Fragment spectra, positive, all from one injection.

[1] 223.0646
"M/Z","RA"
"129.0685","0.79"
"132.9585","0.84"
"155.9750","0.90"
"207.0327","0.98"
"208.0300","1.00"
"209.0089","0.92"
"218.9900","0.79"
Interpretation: Likely siloxane background ion. This scan alone may not settle the call. (p = 0.92). Observed at 4.7 min.

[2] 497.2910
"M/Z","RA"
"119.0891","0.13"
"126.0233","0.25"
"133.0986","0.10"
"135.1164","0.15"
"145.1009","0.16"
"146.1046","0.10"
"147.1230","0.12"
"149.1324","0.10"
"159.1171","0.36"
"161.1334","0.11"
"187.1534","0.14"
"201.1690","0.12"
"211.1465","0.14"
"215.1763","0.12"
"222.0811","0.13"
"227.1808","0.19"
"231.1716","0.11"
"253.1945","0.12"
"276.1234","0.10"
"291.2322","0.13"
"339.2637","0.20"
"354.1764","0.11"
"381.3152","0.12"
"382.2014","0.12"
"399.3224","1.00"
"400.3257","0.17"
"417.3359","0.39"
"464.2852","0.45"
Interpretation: Tentative composition C27H45O6S+. This scan alone may not settle the call. Observed at 4.7 min.

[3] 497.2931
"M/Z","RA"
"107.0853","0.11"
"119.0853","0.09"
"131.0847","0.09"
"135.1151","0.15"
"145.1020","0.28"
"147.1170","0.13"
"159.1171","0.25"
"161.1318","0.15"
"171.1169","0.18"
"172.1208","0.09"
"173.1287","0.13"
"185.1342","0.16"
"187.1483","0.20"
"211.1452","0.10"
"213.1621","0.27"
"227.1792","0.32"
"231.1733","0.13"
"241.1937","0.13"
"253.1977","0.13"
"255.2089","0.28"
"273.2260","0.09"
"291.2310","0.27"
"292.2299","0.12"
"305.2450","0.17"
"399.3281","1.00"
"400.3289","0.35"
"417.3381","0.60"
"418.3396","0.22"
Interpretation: Composition C27H45O6S+; not identified further. This scan alone may not settle the call. Observed at 4.7 min.

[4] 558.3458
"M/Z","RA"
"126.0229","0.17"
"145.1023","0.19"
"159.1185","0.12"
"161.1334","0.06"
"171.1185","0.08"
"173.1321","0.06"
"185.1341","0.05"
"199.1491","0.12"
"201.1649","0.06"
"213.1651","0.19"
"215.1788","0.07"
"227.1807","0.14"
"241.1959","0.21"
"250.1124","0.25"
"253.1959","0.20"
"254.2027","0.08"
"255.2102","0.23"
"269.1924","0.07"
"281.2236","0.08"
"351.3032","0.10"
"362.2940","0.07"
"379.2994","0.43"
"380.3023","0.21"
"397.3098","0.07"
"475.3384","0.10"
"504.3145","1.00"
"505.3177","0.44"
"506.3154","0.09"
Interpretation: Tentatively CC(CCCC(C)C1CCC2C3C(O)CC4CC(O)CCC4(C)C3CC(O)C12C)C(=O)NCCS(=O)(=O)O or a related isomer (C29H51NO7S, [M+H]+). Class: Steroids and steroid derivatives. (p = 0.51). Observed at 4.7 min.
Ranked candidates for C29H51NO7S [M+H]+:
CC(CCCC(C)C1CCC2C3C(O)CC4CC(O)CCC4(C)C3CC(O)C12C)C(=O)NCCS(=O)(=O)O 0.27
CC(CCCC(C)C1C(O)CC2C3C(O)CC4CC(O)CCC4(C)C3CCC21C)C(=O)NCCS(=O)(=O)O (in silico) 0.06
CC(CCCC(C)C1CCC2C3C(O)CC4CC(O)CC(O)C4(C)C3CCC12C)C(=O)NCCS(=O)(=O)O 0.05
something else 0.62
Peaks:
173.1321 C13H17+
215.1788 C16H23+
241.1959 C18H25+
253.1959 C19H25+
255.2102 C19H27+
269.1924 C16H29OS+
351.3032 C26H39+
379.2994 C27H39O+
397.3098 C27H41O2+
504.3145 C29H46NO4S+
506.3154 C25H48NO7S+

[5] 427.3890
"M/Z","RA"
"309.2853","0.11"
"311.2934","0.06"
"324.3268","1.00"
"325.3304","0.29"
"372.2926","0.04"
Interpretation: Tentatively carboxymethyl-dimethyl-[3-(octadecanoylamino)propyl]azanium, CCCCCCCCCCCCCCCCCC(=O)NCCC[N+](C)(C)CC(=O)[O-] or a related isomer (C25H50N2O3, [M+H]+). (p = 0.65). Observed at 6.4 min.
Ranked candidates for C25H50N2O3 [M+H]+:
carboxymethyl-dimethyl-[3-(octadecanoylamino)propyl]azanium, CCCCCCCCCCCCCCCCCC(=O)NCCC[N+](C)(C)CC(=O)[O-] 0.65
something else 0.35
Peaks:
311.2934 C20H39O2+
324.3268 C21H42NO+

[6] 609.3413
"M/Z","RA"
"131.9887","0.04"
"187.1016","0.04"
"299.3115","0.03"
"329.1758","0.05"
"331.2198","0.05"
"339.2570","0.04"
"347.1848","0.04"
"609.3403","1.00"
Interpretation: Tentative composition C34H50NaO8+. This scan alone may not settle the call. Observed at 7.5 min.

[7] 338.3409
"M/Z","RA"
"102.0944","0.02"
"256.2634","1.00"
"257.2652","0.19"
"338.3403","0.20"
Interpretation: [M+H]+ of C22H43NO; probably N-cyclohexylhexadecanamide, CCCCCCCCCCCCCCCC(=O)NC1CCCCC1 or a near isomer. (p = 0.75). Observed at 8.1 min.
Ranked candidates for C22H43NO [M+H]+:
N-cyclohexylhexadecanamide, CCCCCCCCCCCCCCCC(=O)NC1CCCCC1 0.75
something else 0.25
Peaks:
256.2634 C16H34NO+
338.3403 C22H44NO+ precursor

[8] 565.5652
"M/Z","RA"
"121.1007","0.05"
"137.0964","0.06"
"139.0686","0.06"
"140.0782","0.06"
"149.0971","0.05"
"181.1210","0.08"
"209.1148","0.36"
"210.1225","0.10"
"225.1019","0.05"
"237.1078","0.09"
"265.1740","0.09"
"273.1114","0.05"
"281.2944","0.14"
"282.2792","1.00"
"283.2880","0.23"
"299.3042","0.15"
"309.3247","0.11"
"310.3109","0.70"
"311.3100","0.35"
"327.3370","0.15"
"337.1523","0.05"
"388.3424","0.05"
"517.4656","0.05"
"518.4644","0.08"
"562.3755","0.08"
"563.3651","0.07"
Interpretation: [M+H]+ of C36H72N2O2; probably N-[2-(hexadecanoylamino)ethyl]octadecanamide, CCCCCCCCCCCCCCCCCC(=O)NCCNC(=O)CCCCCCCCCCCCCCC or a near isomer. (p = 0.77). Observed at 9.4 min.
Ranked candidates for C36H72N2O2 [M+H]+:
N-[2-(hexadecanoylamino)ethyl]octadecanamide, CCCCCCCCCCCCCCCCCC(=O)NCCNC(=O)CCCCCCCCCCCCCCC 0.77
something else 0.23
Peaks:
121.1007 C9H13+
137.0964 C9H13O+
281.2944 C18H37N2+
282.2792 C18H36NO+
310.3109 C20H40NO+
327.3370 C20H43N2O+

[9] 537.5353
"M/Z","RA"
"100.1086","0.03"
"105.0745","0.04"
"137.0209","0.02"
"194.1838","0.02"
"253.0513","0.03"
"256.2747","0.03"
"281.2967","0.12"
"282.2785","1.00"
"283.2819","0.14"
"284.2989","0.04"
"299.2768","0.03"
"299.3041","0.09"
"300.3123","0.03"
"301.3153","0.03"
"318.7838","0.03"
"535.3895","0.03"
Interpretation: Tentatively N-[2-(hexadecanoylamino)ethyl]hexadecanamide, CCCCCCCCCCCCCCCC(=O)NCCNC(=O)CCCCCCCCCCCCCCC or a related isomer (C34H68N2O2, [M+H]+). Class: Fatty Acyls. This scan alone may not settle the call. (p = 0.59). Observed at 9.5 min.
Ranked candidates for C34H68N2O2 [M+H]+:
N-[2-(hexadecanoylamino)ethyl]hexadecanamide, CCCCCCCCCCCCCCCC(=O)NCCNC(=O)CCCCCCCCCCCCCCC 0.59
something else 0.41
Peaks:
282.2785 C18H36NO+

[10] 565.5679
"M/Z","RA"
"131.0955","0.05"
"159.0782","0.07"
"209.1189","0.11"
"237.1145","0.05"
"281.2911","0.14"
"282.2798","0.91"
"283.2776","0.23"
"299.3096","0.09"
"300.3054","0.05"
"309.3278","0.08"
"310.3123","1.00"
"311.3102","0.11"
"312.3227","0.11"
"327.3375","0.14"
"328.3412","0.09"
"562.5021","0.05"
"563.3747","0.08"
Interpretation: Tentative composition C36H73N2O2+. This scan alone may not settle the call. Observed at 9.5 min.

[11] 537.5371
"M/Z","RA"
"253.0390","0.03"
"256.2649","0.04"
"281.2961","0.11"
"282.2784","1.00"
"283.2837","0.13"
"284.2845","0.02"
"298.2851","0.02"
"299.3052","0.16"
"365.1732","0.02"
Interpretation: Tentatively N-[2-(hexadecanoylamino)ethyl]hexadecanamide, CCCCCCCCCCCCCCCC(=O)NCCNC(=O)CCCCCCCCCCCCCCC or a related isomer (C34H68N2O2, [M+H]+). Class: Fatty Acyls. (p = 0.51). Observed at 9.5 min.
Ranked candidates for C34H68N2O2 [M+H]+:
N-[2-(hexadecanoylamino)ethyl]hexadecanamide, CCCCCCCCCCCCCCCC(=O)NCCNC(=O)CCCCCCCCCCCCCCC 0.51
something else 0.49
Peaks:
281.2961 C18H37N2+
282.2784 C18H36NO+
299.3052 C18H39N2O+

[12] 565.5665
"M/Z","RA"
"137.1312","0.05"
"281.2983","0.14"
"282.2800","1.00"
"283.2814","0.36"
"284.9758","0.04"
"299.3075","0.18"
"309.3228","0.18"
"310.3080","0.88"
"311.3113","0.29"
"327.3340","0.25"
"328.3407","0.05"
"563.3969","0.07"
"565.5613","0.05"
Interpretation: Composition C36H73N2O2+; not identified further. This scan alone may not settle the call. Observed at 9.5 min.

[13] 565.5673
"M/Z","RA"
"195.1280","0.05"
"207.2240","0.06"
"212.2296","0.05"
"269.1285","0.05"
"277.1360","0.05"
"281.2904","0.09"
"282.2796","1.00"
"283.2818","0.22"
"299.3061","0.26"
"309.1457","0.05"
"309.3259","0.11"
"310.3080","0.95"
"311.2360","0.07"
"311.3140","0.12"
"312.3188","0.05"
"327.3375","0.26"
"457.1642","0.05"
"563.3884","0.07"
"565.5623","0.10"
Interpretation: [M+H]+ of C36H72N2O2; probably N-[2-(hexadecanoylamino)ethyl]octadecanamide, CCCCCCCCCCCCCCCCCC(=O)NCCNC(=O)CCCCCCCCCCCCCCC or a near isomer. Class: Fatty Acyls. This scan alone may not settle the call. (p = 0.73). Observed at 9.7 min.
Ranked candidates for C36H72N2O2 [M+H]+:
N-[2-(hexadecanoylamino)ethyl]octadecanamide, CCCCCCCCCCCCCCCCCC(=O)NCCNC(=O)CCCCCCCCCCCCCCC 0.73
something else 0.27
Peaks:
282.2796 C18H36NO+
299.3061 C18H39N2O+
309.3259 C20H41N2+
327.3375 C20H43N2O+
565.5623 C36H73N2O2+ precursor

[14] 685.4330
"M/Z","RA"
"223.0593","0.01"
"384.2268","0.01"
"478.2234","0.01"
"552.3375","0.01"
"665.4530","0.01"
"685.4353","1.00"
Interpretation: Tentative composition C42H63NaO4P+. This ion alone may not settle the call. Observed at 9.7 min.

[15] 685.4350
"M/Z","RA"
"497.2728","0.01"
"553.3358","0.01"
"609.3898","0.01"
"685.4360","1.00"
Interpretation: Tentative composition C42H63NaO4P+. This ion alone may not settle the call. Observed at 9.8 min.

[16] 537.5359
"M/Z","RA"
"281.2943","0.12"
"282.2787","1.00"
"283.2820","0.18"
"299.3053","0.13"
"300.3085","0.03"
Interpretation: Tentatively N-[2-(hexadecanoylamino)ethyl]hexadecanamide, CCCCCCCCCCCCCCCC(=O)NCCNC(=O)CCCCCCCCCCCCCCC or a related isomer (C34H68N2O2, [M+H]+). Class: Fatty Acyls. (p = 0.52). Observed at 9.8 min.
Ranked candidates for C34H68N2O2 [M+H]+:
N-[2-(hexadecanoylamino)ethyl]hexadecanamide, CCCCCCCCCCCCCCCC(=O)NCCNC(=O)CCCCCCCCCCCCCCC 0.52
something else 0.48
Peaks:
281.2943 C18H37N2+
282.2787 C18H36NO+
299.3053 C18H39N2O+

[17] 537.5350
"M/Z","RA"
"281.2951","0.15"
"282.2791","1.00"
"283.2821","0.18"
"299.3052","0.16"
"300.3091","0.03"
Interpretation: Tentatively N-[2-(hexadecanoylamino)ethyl]hexadecanamide, CCCCCCCCCCCCCCCC(=O)NCCNC(=O)CCCCCCCCCCCCCCC or a related isomer (C34H68N2O2, [M+H]+). Class: Fatty Acyls. (p = 0.52). Observed at 9.8 min.
Ranked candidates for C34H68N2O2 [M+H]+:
N-[2-(hexadecanoylamino)ethyl]hexadecanamide, CCCCCCCCCCCCCCCC(=O)NCCNC(=O)CCCCCCCCCCCCCCC 0.52
something else 0.48
Peaks:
281.2951 C18H37N2+
282.2791 C18H36NO+
299.3052 C18H39N2O+

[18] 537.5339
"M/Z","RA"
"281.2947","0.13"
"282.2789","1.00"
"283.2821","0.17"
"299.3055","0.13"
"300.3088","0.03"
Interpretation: Tentatively N-[2-(hexadecanoylamino)ethyl]hexadecanamide, CCCCCCCCCCCCCCCC(=O)NCCNC(=O)CCCCCCCCCCCCCCC or a related isomer (C34H68N2O2, [M+H]+). Class: Fatty Acyls. (p = 0.52). Observed at 9.8 min.
Ranked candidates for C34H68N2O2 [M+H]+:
N-[2-(hexadecanoylamino)ethyl]hexadecanamide, CCCCCCCCCCCCCCCC(=O)NCCNC(=O)CCCCCCCCCCCCCCC 0.52
something else 0.48
Peaks:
281.2947 C18H37N2+
282.2789 C18H36NO+
299.3055 C18H39N2O+

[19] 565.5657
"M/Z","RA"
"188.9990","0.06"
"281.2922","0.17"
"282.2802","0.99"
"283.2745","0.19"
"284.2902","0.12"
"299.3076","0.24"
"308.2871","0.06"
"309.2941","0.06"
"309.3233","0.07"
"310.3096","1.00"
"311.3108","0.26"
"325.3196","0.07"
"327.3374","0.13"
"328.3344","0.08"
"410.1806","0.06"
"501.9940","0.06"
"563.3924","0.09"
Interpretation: Tentative composition C36H73N2O2+. This scan alone may not settle the call. Observed at 10.0 min.

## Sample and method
Mass spectrometer: maXis
Sample metadata: method: positive ESI, C18, maXis qTOF; run type: blank
Title: BileAcid - AnimalExtracts 88 positive
